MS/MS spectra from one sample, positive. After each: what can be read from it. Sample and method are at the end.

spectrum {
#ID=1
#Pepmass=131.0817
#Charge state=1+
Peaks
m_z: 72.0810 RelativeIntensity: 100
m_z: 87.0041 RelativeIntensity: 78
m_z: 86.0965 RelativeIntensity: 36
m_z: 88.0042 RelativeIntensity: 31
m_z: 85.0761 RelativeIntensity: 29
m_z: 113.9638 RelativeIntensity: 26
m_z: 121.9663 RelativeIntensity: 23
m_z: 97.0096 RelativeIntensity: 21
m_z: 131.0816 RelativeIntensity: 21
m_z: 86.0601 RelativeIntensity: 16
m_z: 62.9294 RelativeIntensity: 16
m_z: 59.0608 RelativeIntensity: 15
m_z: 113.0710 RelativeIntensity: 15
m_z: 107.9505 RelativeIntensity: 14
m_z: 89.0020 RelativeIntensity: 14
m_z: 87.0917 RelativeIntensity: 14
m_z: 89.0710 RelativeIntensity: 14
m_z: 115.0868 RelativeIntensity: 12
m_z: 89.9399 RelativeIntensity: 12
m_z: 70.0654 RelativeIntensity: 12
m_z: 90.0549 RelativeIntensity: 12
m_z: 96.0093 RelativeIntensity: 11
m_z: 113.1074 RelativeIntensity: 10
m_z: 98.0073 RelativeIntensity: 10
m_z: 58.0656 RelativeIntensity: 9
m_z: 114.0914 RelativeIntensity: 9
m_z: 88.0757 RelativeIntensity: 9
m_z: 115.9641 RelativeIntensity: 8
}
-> Tentative composition C5H11N2O2+. Some main peaks are unassigned, so the spectrum may be mixed. Elutes at 4.4 min.

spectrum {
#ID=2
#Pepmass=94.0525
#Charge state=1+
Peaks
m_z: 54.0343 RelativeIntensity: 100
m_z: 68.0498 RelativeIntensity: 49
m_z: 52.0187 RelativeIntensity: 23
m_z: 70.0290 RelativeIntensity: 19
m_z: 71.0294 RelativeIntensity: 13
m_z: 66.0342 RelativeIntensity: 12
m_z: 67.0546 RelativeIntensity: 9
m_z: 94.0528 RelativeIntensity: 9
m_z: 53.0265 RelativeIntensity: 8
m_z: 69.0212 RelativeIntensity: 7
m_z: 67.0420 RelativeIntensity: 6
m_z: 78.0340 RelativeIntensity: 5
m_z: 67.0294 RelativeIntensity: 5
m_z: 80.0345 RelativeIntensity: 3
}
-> Low-mass fragments fit 78.0340 C5H4N+, 66.0342 C4H4N+, 54.0343 C3H4N+, 52.0187 C3H2N+. Elutes at 4.4 min.

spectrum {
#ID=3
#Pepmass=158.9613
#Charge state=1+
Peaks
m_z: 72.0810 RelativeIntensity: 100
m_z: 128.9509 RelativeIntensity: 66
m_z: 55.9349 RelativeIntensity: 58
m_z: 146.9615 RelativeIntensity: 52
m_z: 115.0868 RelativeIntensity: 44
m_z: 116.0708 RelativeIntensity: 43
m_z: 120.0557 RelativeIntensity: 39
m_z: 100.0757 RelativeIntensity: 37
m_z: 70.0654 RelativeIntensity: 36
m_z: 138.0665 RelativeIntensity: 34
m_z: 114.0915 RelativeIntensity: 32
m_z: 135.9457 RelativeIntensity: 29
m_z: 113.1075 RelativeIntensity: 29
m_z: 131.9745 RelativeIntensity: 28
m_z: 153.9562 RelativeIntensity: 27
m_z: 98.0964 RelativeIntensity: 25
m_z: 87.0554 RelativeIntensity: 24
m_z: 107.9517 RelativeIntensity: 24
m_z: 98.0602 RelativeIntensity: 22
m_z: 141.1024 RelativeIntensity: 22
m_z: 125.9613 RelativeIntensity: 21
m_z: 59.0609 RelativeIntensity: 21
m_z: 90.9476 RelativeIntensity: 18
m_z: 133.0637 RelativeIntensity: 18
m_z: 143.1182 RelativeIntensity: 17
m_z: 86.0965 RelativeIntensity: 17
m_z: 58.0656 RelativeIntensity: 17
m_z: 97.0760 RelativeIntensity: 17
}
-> Reads as inorganic or metal-containing ion. This scan alone may not settle the call. Elutes at 4.4 min.

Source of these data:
Source: Mus musculus
Mass spectrometer: Q-Exactive
Preparation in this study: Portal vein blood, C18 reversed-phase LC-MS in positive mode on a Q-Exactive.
Genotype: LDLR knockout
Method: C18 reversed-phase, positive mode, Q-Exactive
Medium: high-fat diet
Material: portal vein blood
Title: Mouse Blood Metabolites
Keywords: Mouse, Blood
